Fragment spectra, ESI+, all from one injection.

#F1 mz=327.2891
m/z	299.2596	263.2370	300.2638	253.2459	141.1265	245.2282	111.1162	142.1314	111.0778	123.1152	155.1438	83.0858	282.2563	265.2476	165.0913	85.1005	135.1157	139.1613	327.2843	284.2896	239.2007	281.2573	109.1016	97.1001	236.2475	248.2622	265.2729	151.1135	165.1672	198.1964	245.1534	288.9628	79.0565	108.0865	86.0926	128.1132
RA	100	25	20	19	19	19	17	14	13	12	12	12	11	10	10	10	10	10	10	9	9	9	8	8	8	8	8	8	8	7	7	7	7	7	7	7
label	C18H35O3+ (loss of C2H4)	C18H31O+ (loss of C2H8O2)	-	-	-	-	C8H15+	-	-	-	C10H19O+ (loss of C10H20O2)	C6H11+	-	-	-	C6H13+	-	-	-	-	C15H27O2+ (loss of C5H12O)	-	C8H13+	-	-	-	-	-	-	-	-	-	-	-	-	-
ID: The ion is C20H39O3+. A better scan would help confirm this. Eluted at 7.8 min.

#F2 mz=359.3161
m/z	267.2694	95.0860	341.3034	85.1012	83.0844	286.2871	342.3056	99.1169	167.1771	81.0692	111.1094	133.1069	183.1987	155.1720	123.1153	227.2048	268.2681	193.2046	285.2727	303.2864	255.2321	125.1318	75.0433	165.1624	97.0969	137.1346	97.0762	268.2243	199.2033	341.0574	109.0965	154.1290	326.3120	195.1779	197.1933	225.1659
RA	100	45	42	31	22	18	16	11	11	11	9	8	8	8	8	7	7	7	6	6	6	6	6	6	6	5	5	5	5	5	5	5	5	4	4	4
label	C18H35O+ (loss of C3H8O3)	C7H11+	-	C6H13+	-	-	-	C7H15+	-	C6H9+	-	-	-	-	-	-	-	-	-	-	C16H31O2+ (loss of C5H12O2)	C9H17+	C3H7O2+	-	-	-	-	-	-	-	-	-	-	-	-	-
ID: Likely formula C21H42O4 ([M+H]+, ion C21H43O4+). A better scan would help confirm this. Eluted at 7.8 min.

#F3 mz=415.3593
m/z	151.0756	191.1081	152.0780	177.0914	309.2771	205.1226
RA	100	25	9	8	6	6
label	C9H11O2+	-	-	C11H13O2+	-	C13H17O2+
ID: Ion formula probably C28H47O2+. A better scan would help confirm this. Eluted at 7.8 min.
Ranked candidates for C28H46O2 [M+H]+: CC(=CCCC1(C)CCc2cc(O)c(C)c(C)c2O1)CCCC(C)CCCC(C)C 0.09; dehydro-gamma-tocopherol, Cc1c(O)cc2c(c1C)OC(C)(CCCC(C)CCCC(C)CCCC(C)C)C=C2 0.09; CC(=CCCC(C)CCCC1(C)CCc2c(C)c(O)cc(C)c2O1)CCCC(C)C 0.06; CC(C)=CCCC(C)CCCC(C)CCCC1(C)CCc2cc(O)c(C)c(C)c2O1 0.06; CC(=CCCC(C)CCCC1(C)CCc2cc(O)c(C)c(C)c2O1)CCCC(C)C 0.05; none of these 0.65

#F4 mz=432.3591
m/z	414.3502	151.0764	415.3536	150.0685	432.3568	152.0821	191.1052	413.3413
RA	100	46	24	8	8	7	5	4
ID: Ion formula probably C26H46N3O2+. A better scan would help confirm this. Eluted at 7.8 min.

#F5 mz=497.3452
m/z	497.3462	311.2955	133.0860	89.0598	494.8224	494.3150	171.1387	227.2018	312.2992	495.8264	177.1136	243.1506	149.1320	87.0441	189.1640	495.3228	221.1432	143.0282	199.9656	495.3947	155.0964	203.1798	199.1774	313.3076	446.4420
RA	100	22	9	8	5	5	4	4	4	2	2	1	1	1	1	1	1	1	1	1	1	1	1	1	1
label	C26H50NaO7+ (precursor)	C20H39O2+ (loss of C6H11NaO5)	-	-	-	-	C10H19O2+	C14H27O2+	-	-	-	-	C11H17+	C4H7O2+	C14H21+	-	-	-	-	-	-	C15H23+	-	-	-
ID: Ion formula probably C26H50NaO7+. Eluted at 7.9 min.

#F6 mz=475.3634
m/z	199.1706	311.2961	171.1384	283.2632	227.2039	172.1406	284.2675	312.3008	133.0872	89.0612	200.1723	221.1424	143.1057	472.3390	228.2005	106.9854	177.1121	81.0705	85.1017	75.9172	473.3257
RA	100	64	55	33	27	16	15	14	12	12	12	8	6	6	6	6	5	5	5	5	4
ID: Ion formula probably C26H51O7+. Eluted at 7.9 min.

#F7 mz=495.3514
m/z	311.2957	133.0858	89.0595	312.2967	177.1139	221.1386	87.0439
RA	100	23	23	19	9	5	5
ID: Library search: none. No confident formula. Small ions: 133.0858 C6H13O3+, 89.0595 C4H9O2+. Often a marker: 133.0858 (polyethylene glycol unit), 89.0595 (polyethylene glycol unit); isomers are possible. Eluted at 7.9 min.

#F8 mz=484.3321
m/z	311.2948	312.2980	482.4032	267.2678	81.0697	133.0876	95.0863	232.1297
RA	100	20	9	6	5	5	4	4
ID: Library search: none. Candidate ion formulas, none certain: C23H52NO5P2+ (score 0.12, explains 50%). Small ions: 81.0697 C6H9+. Eluted at 7.9 min.

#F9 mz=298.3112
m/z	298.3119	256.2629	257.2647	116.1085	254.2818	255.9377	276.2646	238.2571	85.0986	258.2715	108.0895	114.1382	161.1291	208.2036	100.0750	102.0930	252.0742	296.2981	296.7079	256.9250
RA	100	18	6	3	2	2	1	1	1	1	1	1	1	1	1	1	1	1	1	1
label	C19H40NO+ (precursor)	C16H34NO+ (loss of C3H6)	-	-	-	-	-	-	-	-	-	-	-	-	C5H10NO+ (loss of C14H30)	-	-	-	-	-
ID: [M+H]+ of C19H39NO; a weak lead is N-ethylheptadecanamide, CCCCCCCCCCCCCCCCC(=O)NCC or something close to it. A better scan would help confirm this. Eluted at 7.9 min.

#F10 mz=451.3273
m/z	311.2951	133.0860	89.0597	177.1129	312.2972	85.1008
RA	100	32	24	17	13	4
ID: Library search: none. Candidate ion formulas, none certain: C23H47O8+ (score 0.72, explains 56%). If right, neutral C23H46O8, [M+H]+. If C23H47O8+: main product ions: 311.2951 C20H39O2+, 177.1129 C8H17O4+, 133.0860 C6H13O3+, 89.0597 C4H9O2+, 85.1008 C6H13+. Eluted at 7.9 min.

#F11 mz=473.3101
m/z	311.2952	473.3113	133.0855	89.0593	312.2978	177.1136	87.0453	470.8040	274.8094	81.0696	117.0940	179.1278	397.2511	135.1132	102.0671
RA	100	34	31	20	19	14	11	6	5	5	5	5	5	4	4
label	C20H39O2+ (loss of C5H6O6)	C25H45O8+ (precursor)	C6H13O3+	C4H9O2+	-	-	-	-	-	C6H9+	-	C8H19O4+	-	-	-
ID: Ion formula probably C25H45O8+. A better scan would help confirm this. Eluted at 7.9 min.

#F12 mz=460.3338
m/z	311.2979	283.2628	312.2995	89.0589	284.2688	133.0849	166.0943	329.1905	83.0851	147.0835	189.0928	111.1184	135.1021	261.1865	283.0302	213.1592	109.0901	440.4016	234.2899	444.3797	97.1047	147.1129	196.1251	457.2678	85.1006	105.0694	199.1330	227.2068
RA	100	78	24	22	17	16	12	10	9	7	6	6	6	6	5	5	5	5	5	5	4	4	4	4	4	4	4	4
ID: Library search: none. No confident formula. Small ions: 135.1021 C6H15O3+, 83.0851 C6H11+. Eluted at 7.9 min.

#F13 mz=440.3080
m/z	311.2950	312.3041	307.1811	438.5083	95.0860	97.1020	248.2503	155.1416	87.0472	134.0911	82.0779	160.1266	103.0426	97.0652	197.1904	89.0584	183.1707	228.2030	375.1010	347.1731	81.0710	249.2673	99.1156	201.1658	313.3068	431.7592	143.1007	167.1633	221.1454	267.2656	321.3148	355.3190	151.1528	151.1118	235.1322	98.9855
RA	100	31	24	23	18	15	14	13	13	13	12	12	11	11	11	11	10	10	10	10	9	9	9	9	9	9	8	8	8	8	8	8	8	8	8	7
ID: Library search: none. No confident formula. Small ions: 151.1118 C10H15O+, 97.0652 C6H9O+, 95.0860 C7H11+. Eluted at 8.0 min.

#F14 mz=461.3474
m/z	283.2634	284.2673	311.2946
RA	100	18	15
label	C18H35O2+ (loss of C7H14O5)	-	C20H39O2+ (loss of C5H10O5)
ID: Ion formula probably C25H49O7+. A better scan would help confirm this. Eluted at 8.0 min.

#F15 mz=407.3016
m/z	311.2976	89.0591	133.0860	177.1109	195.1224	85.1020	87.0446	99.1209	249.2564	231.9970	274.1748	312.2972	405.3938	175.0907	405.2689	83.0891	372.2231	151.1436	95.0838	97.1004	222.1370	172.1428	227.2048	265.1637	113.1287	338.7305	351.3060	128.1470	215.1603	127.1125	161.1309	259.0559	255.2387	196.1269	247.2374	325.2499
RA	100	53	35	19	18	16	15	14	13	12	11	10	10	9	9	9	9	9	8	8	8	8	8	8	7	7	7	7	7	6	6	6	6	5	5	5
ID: Ion formula probably C21H43O7+. A better scan would help confirm this. Eluted at 8.0 min.

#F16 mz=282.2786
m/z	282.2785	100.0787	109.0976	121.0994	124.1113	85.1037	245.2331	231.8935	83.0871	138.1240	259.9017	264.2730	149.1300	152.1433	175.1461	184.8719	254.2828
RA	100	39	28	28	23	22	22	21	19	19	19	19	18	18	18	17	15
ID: The ion is C18H36NO+. A better scan would help confirm this. Much of the strong signal is not assigned to this ion. Eluted at 8.0 min.

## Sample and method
Species: Homo sapiens
Mass spectrometer: maXis
Study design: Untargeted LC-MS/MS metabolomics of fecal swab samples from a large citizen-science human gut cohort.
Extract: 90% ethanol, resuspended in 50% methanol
Clinical group: healthy
Material: feces
Project: AmericanGut3K dataset
Keywords: Fecal
MassIVE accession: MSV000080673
